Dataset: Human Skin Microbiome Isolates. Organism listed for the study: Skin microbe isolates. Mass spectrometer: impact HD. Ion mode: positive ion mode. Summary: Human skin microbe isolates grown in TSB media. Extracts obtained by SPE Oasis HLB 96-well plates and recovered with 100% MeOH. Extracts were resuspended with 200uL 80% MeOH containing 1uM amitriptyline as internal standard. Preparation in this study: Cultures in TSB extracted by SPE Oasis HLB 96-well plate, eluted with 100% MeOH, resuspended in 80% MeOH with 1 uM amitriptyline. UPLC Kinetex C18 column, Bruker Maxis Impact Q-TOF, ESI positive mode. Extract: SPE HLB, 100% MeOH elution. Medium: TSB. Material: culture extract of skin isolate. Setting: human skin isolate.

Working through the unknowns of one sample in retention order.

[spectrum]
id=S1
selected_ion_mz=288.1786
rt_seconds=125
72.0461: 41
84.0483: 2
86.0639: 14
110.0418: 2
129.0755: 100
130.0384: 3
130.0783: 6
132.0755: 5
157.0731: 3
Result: Reads as magnesium adduct ion (MgC13H28O5+). Estimated probability 0.64.

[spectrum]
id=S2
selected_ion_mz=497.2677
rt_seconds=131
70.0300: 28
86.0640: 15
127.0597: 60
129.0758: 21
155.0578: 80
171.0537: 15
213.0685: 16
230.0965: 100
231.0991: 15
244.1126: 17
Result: No confident match or formula.

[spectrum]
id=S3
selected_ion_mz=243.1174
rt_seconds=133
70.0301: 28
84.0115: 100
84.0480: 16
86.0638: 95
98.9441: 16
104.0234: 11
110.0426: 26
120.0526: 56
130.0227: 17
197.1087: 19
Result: No annotation.

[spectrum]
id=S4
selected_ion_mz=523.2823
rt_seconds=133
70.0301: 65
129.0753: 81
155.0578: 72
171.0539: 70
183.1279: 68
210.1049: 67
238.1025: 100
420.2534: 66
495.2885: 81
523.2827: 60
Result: No confident match or formula.

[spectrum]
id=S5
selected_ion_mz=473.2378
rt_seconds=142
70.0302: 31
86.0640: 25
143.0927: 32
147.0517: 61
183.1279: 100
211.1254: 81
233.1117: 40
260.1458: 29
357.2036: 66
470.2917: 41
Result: Fragments with one fitting formula: 143.0927 C5H11N4O+.

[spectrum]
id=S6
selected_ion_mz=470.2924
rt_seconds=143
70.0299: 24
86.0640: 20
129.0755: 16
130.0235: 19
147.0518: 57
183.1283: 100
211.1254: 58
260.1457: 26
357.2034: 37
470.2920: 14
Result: Unknown.

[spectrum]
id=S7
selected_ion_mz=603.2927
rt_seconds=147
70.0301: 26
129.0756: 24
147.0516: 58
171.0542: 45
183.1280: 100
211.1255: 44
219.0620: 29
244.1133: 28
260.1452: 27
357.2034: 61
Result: No annotation.

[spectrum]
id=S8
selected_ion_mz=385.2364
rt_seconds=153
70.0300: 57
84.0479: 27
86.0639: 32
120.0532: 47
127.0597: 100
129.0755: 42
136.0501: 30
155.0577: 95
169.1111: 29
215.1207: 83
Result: Fragments with one fitting formula: 136.0501 C6H6N3O+.

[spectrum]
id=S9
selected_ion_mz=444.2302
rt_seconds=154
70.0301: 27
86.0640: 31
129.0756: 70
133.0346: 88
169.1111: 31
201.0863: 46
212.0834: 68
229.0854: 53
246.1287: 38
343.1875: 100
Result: No annotation.

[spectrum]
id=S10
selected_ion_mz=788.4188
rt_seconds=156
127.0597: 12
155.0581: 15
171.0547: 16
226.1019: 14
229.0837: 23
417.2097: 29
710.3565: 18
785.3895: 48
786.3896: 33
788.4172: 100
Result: Unassigned.

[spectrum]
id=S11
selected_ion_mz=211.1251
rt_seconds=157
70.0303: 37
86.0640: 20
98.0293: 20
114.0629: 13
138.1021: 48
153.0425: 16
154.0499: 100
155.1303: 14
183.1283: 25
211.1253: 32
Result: Not annotated.

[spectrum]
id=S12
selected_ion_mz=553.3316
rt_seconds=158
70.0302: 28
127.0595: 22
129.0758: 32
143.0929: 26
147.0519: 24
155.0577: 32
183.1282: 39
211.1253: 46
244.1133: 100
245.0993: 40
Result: Fragments with one fitting formula: 143.0929 C5H11N4O+.

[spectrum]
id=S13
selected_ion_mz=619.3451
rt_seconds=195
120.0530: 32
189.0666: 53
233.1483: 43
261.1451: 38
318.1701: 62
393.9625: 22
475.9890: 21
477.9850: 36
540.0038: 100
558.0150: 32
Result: No confident match or formula.

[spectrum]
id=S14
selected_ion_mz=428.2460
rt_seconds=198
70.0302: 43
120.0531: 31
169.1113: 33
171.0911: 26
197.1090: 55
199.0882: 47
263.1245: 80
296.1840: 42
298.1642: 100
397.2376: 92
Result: Fragments with one fitting formula: 171.0911 C11H11N2+.

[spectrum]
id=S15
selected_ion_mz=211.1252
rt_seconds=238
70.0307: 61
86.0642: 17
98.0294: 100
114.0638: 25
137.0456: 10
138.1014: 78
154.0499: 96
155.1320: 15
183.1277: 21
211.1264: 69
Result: Unknown.

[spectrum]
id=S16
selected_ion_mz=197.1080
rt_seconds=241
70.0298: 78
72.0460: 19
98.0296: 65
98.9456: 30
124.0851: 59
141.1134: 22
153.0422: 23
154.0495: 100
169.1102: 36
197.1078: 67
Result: Not annotated.

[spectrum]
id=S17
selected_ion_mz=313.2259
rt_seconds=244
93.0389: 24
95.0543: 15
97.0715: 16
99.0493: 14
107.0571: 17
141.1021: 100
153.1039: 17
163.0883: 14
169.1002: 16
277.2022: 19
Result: Fragments with one fitting formula: 141.1021 C7H13N2O+.

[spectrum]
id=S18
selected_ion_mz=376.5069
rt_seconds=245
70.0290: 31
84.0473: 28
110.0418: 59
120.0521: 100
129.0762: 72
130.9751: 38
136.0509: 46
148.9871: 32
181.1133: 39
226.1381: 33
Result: Likely inorganic or metal-containing ion. A better scan would help confirm this. Estimated probability 0.75.

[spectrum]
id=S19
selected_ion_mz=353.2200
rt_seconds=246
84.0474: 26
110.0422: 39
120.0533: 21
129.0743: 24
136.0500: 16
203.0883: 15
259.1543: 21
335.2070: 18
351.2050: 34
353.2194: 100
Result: Fragments with one fitting formula: 136.0500 C6H6N3O+.

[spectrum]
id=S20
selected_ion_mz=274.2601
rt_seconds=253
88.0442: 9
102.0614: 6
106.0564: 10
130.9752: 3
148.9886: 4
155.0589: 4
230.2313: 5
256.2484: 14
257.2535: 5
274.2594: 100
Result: Precursor loses H2O to 256.2484.

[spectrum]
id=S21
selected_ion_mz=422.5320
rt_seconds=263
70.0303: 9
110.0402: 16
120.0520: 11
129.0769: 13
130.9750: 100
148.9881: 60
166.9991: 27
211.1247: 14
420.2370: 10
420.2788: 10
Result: Likely inorganic or metal-containing ion. Estimated probability 0.80.

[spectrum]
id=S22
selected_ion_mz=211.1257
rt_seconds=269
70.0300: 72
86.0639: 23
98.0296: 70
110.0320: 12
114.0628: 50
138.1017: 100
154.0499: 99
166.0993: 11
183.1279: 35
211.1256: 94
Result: No confident match or formula.

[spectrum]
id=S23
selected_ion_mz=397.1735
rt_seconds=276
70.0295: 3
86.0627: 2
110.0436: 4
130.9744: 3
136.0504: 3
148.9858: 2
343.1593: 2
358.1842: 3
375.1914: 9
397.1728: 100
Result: Best ion formula, uncertain: C20H26N2NaO5+. A better scan would help confirm this.

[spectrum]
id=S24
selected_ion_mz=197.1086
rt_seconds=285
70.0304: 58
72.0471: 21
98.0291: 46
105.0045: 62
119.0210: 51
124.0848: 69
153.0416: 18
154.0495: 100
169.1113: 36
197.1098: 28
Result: No confident match or formula.

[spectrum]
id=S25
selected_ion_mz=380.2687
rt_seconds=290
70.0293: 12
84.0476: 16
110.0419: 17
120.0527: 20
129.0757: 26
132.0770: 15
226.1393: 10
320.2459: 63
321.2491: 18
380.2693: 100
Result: Precursor loses C2H4O2 to 320.2459. Fragments with one fitting formula: 70.0293 C3H4NO+.

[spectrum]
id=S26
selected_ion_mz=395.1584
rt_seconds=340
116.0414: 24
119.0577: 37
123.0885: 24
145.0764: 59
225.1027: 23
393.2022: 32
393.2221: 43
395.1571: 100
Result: Best ion formula, uncertain: C20H24N2NaO5+. Estimated probability 0.50.

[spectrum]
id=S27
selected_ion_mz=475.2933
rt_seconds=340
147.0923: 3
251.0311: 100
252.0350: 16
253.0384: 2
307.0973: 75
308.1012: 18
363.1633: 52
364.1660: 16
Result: Best ion formula, uncertain: C26H35N8O+. This ion alone may not settle the call. Much of the strong signal is not assigned to this ion.

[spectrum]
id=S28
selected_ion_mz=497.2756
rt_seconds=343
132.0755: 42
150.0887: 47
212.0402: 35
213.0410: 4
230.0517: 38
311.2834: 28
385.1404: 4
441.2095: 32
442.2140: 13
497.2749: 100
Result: Best ion formula, uncertain: C26H34N8NaO+. A better scan would help confirm this.

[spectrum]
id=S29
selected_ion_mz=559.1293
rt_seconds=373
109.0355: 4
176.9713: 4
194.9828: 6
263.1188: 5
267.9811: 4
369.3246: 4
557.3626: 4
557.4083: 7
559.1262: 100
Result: Best ion formula, uncertain: C26H25ClN6NaO3S+. A better scan would help confirm this.

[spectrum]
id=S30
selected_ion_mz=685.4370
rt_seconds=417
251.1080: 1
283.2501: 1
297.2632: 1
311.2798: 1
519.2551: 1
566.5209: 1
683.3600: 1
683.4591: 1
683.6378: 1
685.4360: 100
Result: Composition C42H63NaO4P+; not identified further. This ion alone may not settle the call.

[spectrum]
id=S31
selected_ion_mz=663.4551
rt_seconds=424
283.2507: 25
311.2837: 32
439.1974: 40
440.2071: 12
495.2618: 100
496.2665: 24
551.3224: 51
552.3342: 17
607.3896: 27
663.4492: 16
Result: Composition C42H64O4P+; not identified further. A better scan would help confirm this.

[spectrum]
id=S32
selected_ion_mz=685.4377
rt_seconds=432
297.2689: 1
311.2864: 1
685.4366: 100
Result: Best ion formula, uncertain: C37H67O7P2+. A better scan would help confirm this. Estimated probability 0.88.

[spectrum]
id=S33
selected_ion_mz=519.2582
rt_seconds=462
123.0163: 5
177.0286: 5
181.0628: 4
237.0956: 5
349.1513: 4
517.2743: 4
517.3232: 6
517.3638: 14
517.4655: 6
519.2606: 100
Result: Best ion formula, uncertain: C27H34F3N4O3+. A better scan would help confirm this.

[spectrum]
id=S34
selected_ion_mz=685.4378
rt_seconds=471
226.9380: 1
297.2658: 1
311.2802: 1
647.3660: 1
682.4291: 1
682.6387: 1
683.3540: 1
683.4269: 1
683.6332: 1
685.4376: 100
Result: Composition C42H63NaO4P+; not identified further. This ion alone may not settle the call.
